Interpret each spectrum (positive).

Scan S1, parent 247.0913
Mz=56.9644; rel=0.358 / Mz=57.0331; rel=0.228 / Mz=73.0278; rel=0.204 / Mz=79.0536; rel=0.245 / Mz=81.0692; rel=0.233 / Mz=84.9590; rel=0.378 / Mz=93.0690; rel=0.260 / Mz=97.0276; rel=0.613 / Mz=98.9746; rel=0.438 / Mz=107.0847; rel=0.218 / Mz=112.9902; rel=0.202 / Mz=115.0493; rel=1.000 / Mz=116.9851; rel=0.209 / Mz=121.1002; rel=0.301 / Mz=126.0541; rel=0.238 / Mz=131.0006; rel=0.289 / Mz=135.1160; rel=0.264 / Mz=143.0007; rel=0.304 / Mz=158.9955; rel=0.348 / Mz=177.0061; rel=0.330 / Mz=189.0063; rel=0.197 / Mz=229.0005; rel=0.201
[M+H]+ of C9H14N2O6, probably 5,6-Dihydrouridine, O=C1CCN(C2OC(CO)C(O)C2O)C(=O)N1. RT 1.8 min.

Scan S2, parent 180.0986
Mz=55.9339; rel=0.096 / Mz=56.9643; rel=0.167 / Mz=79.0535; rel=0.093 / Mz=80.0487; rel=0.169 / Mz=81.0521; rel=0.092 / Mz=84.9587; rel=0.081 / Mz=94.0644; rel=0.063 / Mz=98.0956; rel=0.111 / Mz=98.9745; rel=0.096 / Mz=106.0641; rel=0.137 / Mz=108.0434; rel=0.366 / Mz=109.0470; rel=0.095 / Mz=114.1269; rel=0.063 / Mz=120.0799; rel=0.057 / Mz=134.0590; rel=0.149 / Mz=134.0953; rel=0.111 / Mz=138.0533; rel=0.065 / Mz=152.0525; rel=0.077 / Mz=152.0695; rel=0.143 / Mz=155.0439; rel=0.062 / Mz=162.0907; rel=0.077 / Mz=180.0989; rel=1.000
Best ion formula, uncertain: C8H15NNaO2+. Another ion of the same compound would help confirm this. RT 1.8 min.

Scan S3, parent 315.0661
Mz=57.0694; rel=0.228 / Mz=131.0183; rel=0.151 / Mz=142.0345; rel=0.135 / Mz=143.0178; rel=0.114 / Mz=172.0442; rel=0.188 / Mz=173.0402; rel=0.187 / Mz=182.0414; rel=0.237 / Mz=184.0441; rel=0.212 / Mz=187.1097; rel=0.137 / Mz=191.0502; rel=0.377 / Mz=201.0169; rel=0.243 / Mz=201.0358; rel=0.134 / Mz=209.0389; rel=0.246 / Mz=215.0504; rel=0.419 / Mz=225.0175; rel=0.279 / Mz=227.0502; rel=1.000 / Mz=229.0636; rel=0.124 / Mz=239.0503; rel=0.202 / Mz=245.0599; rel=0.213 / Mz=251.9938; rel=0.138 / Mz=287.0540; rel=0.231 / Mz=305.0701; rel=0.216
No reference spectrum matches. No confident formula. Fragments with one fitting formula: 57.0694 C4H9+. RT 1.8 min.

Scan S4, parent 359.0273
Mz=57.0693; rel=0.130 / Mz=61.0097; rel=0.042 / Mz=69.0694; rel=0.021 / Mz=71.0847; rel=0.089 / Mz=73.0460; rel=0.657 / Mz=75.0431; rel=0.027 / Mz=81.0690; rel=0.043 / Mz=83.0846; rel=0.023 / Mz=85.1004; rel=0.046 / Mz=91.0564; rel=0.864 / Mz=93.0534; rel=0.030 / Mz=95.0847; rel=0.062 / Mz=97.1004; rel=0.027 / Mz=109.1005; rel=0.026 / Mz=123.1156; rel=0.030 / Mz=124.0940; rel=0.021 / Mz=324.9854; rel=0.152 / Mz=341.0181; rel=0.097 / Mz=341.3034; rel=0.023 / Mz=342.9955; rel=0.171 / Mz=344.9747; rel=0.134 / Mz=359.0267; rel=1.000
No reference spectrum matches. No confident formula. Fragments with one fitting formula: 95.0847 C7H11+, 85.1004 C6H13+, 71.0847 C5H11+, 57.0693 C4H9+. RT 1.8 min.

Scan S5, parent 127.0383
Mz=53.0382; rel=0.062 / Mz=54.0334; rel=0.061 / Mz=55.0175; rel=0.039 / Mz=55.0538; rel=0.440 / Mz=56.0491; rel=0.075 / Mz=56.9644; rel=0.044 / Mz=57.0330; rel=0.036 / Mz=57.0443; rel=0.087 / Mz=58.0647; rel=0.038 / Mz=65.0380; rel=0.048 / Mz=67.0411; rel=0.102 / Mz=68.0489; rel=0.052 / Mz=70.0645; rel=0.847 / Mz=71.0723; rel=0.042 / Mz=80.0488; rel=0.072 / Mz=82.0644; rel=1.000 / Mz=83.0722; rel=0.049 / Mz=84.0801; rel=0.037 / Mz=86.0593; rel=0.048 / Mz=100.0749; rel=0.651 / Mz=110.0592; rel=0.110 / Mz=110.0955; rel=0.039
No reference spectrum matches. No confident formula. Fragments with one fitting formula: 57.0443 C2H5N2+, 55.0538 C4H7+, 54.0334 C3H4N+, 53.0382 C4H5+. RT 1.8 min.

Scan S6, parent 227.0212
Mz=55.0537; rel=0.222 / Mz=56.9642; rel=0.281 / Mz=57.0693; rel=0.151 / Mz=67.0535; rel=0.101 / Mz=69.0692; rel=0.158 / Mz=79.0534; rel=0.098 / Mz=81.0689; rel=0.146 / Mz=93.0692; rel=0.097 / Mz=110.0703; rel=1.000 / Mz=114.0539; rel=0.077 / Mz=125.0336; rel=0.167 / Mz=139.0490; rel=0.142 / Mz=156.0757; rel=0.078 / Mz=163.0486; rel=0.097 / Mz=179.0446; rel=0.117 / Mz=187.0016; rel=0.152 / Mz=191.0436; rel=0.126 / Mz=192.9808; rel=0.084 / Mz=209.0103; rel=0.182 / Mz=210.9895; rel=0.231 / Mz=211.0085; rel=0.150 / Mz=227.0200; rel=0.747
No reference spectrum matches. No confident formula. Neutral losses: H2O to 209.0103, HCl to 191.0436. Fragments with one fitting formula: 139.0490 C6H7N2O2+, 125.0336 C5H5N2O2+, 79.0534 C6H7+, 69.0692 C5H9+, 67.0535 C5H7+, 57.0693 C4H9+, 55.0537 C4H7+. RT 1.8 min.

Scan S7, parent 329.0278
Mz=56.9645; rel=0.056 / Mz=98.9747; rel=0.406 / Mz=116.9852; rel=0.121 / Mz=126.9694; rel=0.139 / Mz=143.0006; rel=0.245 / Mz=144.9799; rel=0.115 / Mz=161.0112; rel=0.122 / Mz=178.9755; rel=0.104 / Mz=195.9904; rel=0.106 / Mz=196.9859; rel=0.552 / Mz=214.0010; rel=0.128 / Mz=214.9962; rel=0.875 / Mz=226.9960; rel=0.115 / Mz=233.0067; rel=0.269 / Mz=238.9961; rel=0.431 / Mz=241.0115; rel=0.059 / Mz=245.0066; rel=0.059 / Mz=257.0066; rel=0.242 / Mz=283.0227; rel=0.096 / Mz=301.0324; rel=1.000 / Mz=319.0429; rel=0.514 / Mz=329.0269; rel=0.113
Reads as metal adduct ion. RT 1.8 min.

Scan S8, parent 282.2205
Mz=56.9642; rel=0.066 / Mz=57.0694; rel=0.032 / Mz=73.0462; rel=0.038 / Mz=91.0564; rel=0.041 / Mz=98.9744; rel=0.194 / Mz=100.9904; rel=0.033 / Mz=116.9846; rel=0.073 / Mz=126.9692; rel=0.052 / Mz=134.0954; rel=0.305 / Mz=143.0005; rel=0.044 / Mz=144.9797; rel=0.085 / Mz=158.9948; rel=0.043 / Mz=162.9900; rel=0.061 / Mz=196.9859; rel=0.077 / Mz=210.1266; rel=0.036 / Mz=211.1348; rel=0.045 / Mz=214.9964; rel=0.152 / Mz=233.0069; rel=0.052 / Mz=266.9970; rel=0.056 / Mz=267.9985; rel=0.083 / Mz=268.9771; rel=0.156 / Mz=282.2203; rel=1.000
Best ion formula, uncertain: C20H28N+. RT 1.8 min.

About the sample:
Species: Homo sapiens
Acquired on: Orbitrap Fusion Lumos
Preparation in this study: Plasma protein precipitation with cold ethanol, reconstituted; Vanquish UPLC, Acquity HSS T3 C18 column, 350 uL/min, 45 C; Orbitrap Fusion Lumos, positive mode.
Group: suite 3 material A
Material: plasma (NIST RM 8231 suite)
Method: C18 HSS T3, positive mode
Extract: cold ethanol protein precipitation
Project: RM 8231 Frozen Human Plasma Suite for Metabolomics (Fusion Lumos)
